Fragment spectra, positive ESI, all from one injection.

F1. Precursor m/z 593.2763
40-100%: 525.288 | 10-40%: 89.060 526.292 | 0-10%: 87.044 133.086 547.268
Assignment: Low-mass fragments fit 89.060 C4H9O2+, 87.044 C4H7O2+. Commonly read as 89.060 (polyethylene glycol unit), though other structures fit. Formula candidates: C29H46NaO9S+, score 0.25; C31H45O9S+, score 0.11. Retention time: 2.9 min.

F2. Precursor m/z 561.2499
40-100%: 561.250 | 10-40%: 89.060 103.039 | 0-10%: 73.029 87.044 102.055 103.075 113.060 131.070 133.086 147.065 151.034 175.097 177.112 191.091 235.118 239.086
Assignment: Formula candidates: C21H41N2O15+, score 0.83. Assuming C21H41N2O15+: fragment formulas: 235.118 C10H19O6+, 177.112 C8H17O4+, 175.097 C8H15O4+, 151.034 C3H7N2O5+, 147.065 C6H11O4+, 131.070 C6H11O3+, 113.060 C6H9O2+, 103.075 C5H11O2+, 103.039 C4H7O3+, 102.055 C4H8NO2+, 89.060 C4H9O2+, 87.044 C4H7O2+. Retention time: 2.9 min.

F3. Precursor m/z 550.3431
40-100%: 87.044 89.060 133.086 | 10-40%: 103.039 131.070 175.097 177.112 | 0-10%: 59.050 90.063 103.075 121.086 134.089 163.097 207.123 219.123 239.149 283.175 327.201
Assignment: C23H52NO13+; most likely C23H48O13 as [M+NH4]+. No structure assigned. Estimated probability 0.88. Retention time: 2.9 min.
Fragment ions: m/z 327.201 C14H31O8+ | m/z 283.175 C12H27O7+ | m/z 207.123 C9H19O5+ | m/z 177.112 C8H17O4+ | m/z 175.097 C8H15O4+ | m/z 163.097 C7H15O4+ | m/z 131.070 C6H11O3+ | m/z 121.086 C5H13O3+ | m/z 103.075 C5H11O2+ | m/z 103.039 C4H7O3+ | m/z 89.060 C4H9O2+ | m/z 87.044 C4H7O2+ | m/z 59.050 C3H7O+

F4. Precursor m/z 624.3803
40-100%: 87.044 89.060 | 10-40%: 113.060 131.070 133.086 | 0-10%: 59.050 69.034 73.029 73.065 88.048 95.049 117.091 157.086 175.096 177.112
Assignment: Low-mass fragments fit 131.070 C6H11O3+, 113.060 C6H9O2+, 95.049 C6H7O+, 89.060 C4H9O2+, 87.044 C4H7O2+, 73.029 C3H5O2+. Commonly read as 89.060 (polyethylene glycol unit), though other structures fit. Retention time: 2.9 min.

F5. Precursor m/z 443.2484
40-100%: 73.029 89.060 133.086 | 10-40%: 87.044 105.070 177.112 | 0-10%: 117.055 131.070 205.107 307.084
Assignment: C19H39O11+; most likely C19H38O11 as [M+H]+. No structure assigned. Estimated probability 0.76. Retention time: 3.0 min.
Fragment ions: m/z 177.112 C8H17O4+ | m/z 105.070 C8H9+ | m/z 89.060 C4H9O2+ | m/z 87.044 C4H7O2+ | m/z 73.029 C3H5O2+
Structure candidates for C19H38O11 [M+H]+, most likely first: 0.17 O=COCCOCCOCCOCCOCCOCCOCCOCCOCCO (in silico) | 0.05 O=C(O)CCOCCOCCOCCOCCOCCOCCOCCOCCO | 0.78 none of these

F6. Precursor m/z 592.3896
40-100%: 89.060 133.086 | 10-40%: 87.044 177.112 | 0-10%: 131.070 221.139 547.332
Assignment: C26H58NO13+; most likely C26H54O13 as [M+NH4]+. No structure assigned. Class: Organooxygen compounds. Estimated probability 0.77. Retention time: 3.0 min.
Fragment ions: m/z 547.332 C24H51O13+ (C2H7N lost) | m/z 177.112 C8H17O4+ | m/z 89.060 C4H9O2+ | m/z 87.044 C4H7O2+
Structure candidates for C26H54O13 [M+NH4]+, most likely first: 0.43 CCOCCOCCOCCOCCOCCOCCOCCOCCOCCOCCOCCOCCO | 0.05 OCCOCCOCCOCCOCCOCCCCOCCOCCOCCOCCOCCOCCO | 0.52 none of these

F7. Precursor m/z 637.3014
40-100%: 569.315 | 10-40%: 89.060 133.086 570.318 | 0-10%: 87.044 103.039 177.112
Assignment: Low-mass fragments fit 103.039 C4H7O3+, 89.060 C4H9O2+, 87.044 C4H7O2+. Commonly read as 89.060 (polyethylene glycol unit), though other structures fit. Formula candidates: C33H49O10S+, score 0.08. Retention time: 3.0 min.

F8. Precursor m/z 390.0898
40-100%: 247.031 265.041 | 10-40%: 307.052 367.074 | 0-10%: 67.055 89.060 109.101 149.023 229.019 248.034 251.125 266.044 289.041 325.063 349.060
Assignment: Low-mass fragments fit 109.101 C8H13+, 67.055 C5H7+. Retention time: 3.0 min.

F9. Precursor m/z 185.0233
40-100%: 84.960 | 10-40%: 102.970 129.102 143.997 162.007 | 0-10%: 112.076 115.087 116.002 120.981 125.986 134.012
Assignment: Likely calcium adduct ion: CaC5H9N2O3+. Estimated probability 0.93. Retention time: 3.0 min.

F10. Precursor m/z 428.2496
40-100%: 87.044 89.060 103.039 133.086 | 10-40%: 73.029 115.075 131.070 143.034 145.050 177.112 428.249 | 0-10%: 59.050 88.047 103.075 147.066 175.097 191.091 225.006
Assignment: C18H38NO10+; most likely C18H34O10 as [M+NH4]+. No structure assigned. Estimated probability 0.87. Retention time: 3.0 min.
Fragment ions: m/z 428.249 precursor | m/z 191.091 C8H15O5+ | m/z 177.112 C8H17O4+ | m/z 175.097 C8H15O4+ | m/z 147.066 C6H11O4+ | m/z 145.050 C6H9O4+ | m/z 143.034 C6H7O4+ | m/z 131.070 C6H11O3+ | m/z 115.075 C6H11O2+ | m/z 103.075 C5H11O2+ | m/z 103.039 C4H7O3+ | m/z 89.060 C4H9O2+ | m/z 87.044 C4H7O2+ | m/z 73.029 C3H5O2+ | m/z 59.050 C3H7O+
Structure candidates for C18H34O10 [M+NH4]+, most likely first: 0.19 O=C1COCCOCCOCCOCCOCCOCCOCCOCCO1 (in silico) | 0.81 none of these

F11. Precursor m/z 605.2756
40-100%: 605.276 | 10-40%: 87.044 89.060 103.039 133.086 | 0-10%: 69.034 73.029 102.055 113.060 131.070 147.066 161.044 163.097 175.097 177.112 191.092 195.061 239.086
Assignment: Low-mass fragments fit 161.044 C6H9O5+, 131.070 C6H11O3+, 113.060 C6H9O2+, 103.039 C4H7O3+, 89.060 C4H9O2+, 87.044 C4H7O2+. Commonly read as 89.060 (polyethylene glycol unit), though other structures fit. Formula candidates: C35H41O9+, score 0.13. Retention time: 3.0 min.

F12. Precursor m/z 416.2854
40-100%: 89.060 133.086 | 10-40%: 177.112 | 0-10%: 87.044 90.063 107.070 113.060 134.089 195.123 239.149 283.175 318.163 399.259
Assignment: C18H42NO9+; most likely C18H38O9 as [M+NH4]+. No structure assigned. Class: Organooxygen compounds. Estimated probability 0.80. Retention time: 3.0 min.
Fragment ions: m/z 399.259 C18H39O9+ (NH3 lost) | m/z 283.175 C12H27O7+ (C6H15NO2 lost) | m/z 239.149 C10H23O6+ (C8H19NO3 lost) | m/z 195.123 C8H19O5+ | m/z 177.112 C8H17O4+ | m/z 107.070 C4H11O3+ | m/z 89.060 C4H9O2+ | m/z 87.044 C4H7O2+
Structure candidates for C18H38O9 [M+NH4]+, most likely first: 0.41 3,6,9,12,15,18,21,24-octaoxahexacosan-1-ol, CCOCCOCCOCCOCCOCCOCCOCCOCCO | 0.59 none of these

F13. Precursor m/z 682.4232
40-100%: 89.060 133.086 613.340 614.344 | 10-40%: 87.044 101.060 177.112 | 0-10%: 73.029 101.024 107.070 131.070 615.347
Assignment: Ion formula probably C29H64NO16+. A better scan would help confirm this. Estimated probability 0.67. Retention time: 3.1 min.
Fragment ions: m/z 177.112 C8H17O4+ | m/z 131.070 C6H11O3+ | m/z 101.060 C5H9O2+ | m/z 101.024 C4H5O3+ | m/z 89.060 C4H9O2+ | m/z 87.044 C4H7O2+ | m/z 73.029 C3H5O2+

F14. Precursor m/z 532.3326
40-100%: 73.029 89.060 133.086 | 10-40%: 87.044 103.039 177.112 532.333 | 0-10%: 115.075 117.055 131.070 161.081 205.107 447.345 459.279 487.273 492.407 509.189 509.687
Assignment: Ion formula probably C23H50NO12+. Estimated probability 0.59. Retention time: 3.1 min.
Fragment ions: m/z 532.333 precursor | m/z 487.273 C21H43O12+ (C2H7N lost) | m/z 459.279 C20H43O11+ (C3H7NO lost) | m/z 205.107 C9H17O5+ | m/z 177.112 C8H17O4+ | m/z 131.070 C6H11O3+ | m/z 117.055 C5H9O3+ | m/z 103.039 C4H7O3+ | m/z 89.060 C4H9O2+ | m/z 87.044 C4H7O2+ | m/z 73.029 C3H5O2+
Structure candidates for C23H46O12 [M+NH4]+, most likely first: 0.18 CCOC(=O)CCOCCOCCOCCOCCOCCOCCOCCOCCOCCO | 0.17 OCCOCCOCCOCCOCCOCCOCCOCCOCCOCCOCC1CO1 | 0.04 O=CCCOCCOCCOCCOCCOCCOCCOCCOCCOCCOCCO (in silico) | 0.61 none of these

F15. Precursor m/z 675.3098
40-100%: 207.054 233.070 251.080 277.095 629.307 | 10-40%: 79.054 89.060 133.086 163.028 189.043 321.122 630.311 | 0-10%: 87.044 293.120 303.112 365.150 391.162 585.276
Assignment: Low-mass fragments fit 89.060 C4H9O2+, 87.044 C4H7O2+, 79.054 C6H7+. Commonly read as 89.060 (polyethylene glycol unit), though other structures fit. Retention time: 3.1 min.

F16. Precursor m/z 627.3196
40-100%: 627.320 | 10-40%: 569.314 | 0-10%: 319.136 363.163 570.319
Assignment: Ion formula probably C26H52NaO15+. A better scan would help confirm this. Estimated probability 0.70. Retention time: 3.1 min.
Fragment ions: m/z 627.320 precursor | m/z 569.314 C24H50NaO13+ (C2H2O2 lost) | m/z 363.163 C14H28NaO9+ | m/z 319.136 C12H24NaO8+

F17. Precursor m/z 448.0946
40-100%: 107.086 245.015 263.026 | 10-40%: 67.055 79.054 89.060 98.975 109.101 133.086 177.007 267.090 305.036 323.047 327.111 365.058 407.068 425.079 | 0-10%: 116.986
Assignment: Losses from the precursor: C8H13NO5 to 245.015. Low-mass fragments fit 109.101 C8H13+, 107.086 C8H11+, 89.060 C4H9O2+, 79.054 C6H7+, 67.055 C5H7+. Commonly read as 89.060 (polyethylene glycol unit), though other structures fit. Retention time: 3.1 min.

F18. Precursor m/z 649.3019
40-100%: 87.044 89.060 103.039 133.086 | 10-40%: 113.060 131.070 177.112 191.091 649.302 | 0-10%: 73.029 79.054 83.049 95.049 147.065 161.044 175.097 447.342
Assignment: Low-mass fragments fit 147.065 C6H11O4+, 131.070 C6H11O3+, 113.060 C6H9O2+, 103.039 C4H7O3+, 89.060 C4H9O2+, 87.044 C4H7O2+. Commonly read as 89.060 (polyethylene glycol unit), though other structures fit. Formula candidates: C25H49N2O17+, score 0.26; C37H45O10+, score 0.14. Retention time: 3.1 min.

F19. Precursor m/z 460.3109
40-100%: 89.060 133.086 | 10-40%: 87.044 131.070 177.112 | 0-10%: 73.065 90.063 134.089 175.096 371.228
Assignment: C20H46NO10+; most likely C20H42O10 as [M+NH4]+. No structure assigned. Class: Organooxygen compounds. Estimated probability 0.86. Retention time: 3.1 min.
Fragment ions: m/z 177.112 C8H17O4+ | m/z 175.096 C8H15O4+ | m/z 131.070 C6H11O3+ | m/z 89.060 C4H9O2+ | m/z 87.044 C4H7O2+
Structure candidates for C20H42O10 [M+NH4]+, most likely first: 0.49 PEG-10EO, CCOCCOCCOCCOCCOCCOCCOCCOCCOCCO | 0.51 none of these

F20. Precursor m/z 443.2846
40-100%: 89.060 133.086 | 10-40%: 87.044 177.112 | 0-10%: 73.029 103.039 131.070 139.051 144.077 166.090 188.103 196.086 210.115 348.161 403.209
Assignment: C20H43O10+; most likely C20H42O10 as [M+H]+. No structure assigned. Class: Organooxygen compounds. Estimated probability 0.90. Retention time: 3.1 min.
Fragment ions: m/z 177.112 C8H17O4+ | m/z 131.070 C6H11O3+ | m/z 103.039 C4H7O3+ | m/z 89.060 C4H9O2+ | m/z 87.044 C4H7O2+ | m/z 73.029 C3H5O2+

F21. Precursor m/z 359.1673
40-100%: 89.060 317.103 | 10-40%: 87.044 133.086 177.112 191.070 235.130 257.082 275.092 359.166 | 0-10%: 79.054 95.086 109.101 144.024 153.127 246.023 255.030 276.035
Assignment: Low-mass fragments fit 153.127 C10H17O+, 95.086 C7H11+, 89.060 C4H9O2+, 87.044 C4H7O2+, 79.054 C6H7+. Commonly read as 89.060 (polyethylene glycol unit), though other structures fit. Retention time: 3.1 min.

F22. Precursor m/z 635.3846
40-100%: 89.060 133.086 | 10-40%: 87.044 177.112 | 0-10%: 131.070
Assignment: [M+H]+ of C28H58O15, probably HO-PEG14-OH, OCCOCCOCCOCCOCCOCCOCCOCCOCCOCCOCCOCCOCCOCCO. Class: Organooxygen compounds. Estimated probability 0.83. Retention time: 3.2 min.
Fragment ions: m/z 177.112 C8H17O4+ (*CCOCCOCCOCCO) | m/z 89.060 C4H9O2+ (*CCOCCO) | m/z 87.044 C4H7O2+
Structure candidates for C28H58O15 [M+H]+, most likely first: 0.83 HO-PEG14-OH, OCCOCCOCCOCCOCCOCCOCCOCCOCCOCCOCCOCCOCCOCCO | 0.17 none of these

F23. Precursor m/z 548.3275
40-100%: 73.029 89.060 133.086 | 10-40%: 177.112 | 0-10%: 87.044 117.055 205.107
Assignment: C23H50NO13+; most likely C23H46O13 as [M+NH4]+. No structure assigned. Class: Carboxylic acids and derivatives. Estimated probability 0.88. Retention time: 3.2 min.
Fragment ions: m/z 205.107 C9H17O5+ | m/z 177.112 C8H17O4+ | m/z 89.060 C4H9O2+ | m/z 87.044 C4H7O2+ | m/z 73.029 C3H5O2+
Structure candidates for C23H46O13 [M+NH4]+, most likely first: 0.20 O=COCCOCCOCCOCCOCCOCCOCCOCCOCCOCCOCCO (in silico) | 0.80 none of these

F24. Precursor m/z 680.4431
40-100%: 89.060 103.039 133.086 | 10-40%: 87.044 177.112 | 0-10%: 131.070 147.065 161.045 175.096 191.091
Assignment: [M+NH4]+ of C30H62O15; a weak lead is OCCOCCOCCOCCOCCOCCOCCCCOCCOCCOCCOCCOCCOCCOCCO or something close to it. Class: Organooxygen compounds. Estimated probability 0.52. Retention time: 3.2 min.
Fragment ions: m/z 191.091 C8H15O5+ | m/z 177.112 C8H17O4+ | m/z 161.045 C6H9O5+ | m/z 147.065 C6H11O4+ | m/z 131.070 C6H11O3+ | m/z 103.039 C4H7O3+ | m/z 89.060 C4H9O2+ | m/z 87.044 C4H7O2+
Structure candidates for C30H62O15 [M+NH4]+, most likely first: 0.30 CCOCCOCCOCCOCCOCCOCCOCCOCCOCCOCCOCCOCCOCCOCCO | 0.17 OCCOCCOCCOCCOCCOCCOCCCCOCCOCCOCCOCCOCCOCCOCCO | 0.53 none of these

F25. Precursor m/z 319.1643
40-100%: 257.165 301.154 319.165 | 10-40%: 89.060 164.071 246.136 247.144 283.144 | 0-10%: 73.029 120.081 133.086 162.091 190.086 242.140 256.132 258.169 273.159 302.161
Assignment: C17H23N2O4+; most likely C17H22N2O4 as [M+H]+. No structure assigned. Estimated probability 0.88. Retention time: 3.2 min.
Fragment ions: m/z 319.165 precursor | m/z 301.154 C17H21N2O3+ (H2O lost) | m/z 283.144 C17H19N2O2+ (2 H2O lost) | m/z 273.159 C16H21N2O2+ (CH2O2 lost) | m/z 257.165 C16H21N2O+ (CH2O3 lost) | m/z 247.144 C14H19N2O2+ (C3H4O2 lost) | m/z 246.136 C14H18N2O2+• | m/z 190.086 C11H12NO2+ (C6H11NO2 lost) | m/z 164.071 C9H10NO2+ (C8H13NO2 lost) | m/z 162.091 C10H12NO+ (C7H11NO3 lost) | m/z 120.081 C8H10N+ (C9H13NO4 lost) | m/z 73.029 C3H5O2+

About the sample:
Sample origin: Homo sapiens
Instrument: Q Exactive
Study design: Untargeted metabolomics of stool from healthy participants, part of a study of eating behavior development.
Clinical group: healthy
Material: stool
Method: C18 RP-UHPLC, Q Exactive, positive mode
Extract: ethanol-water (9:1)
Title: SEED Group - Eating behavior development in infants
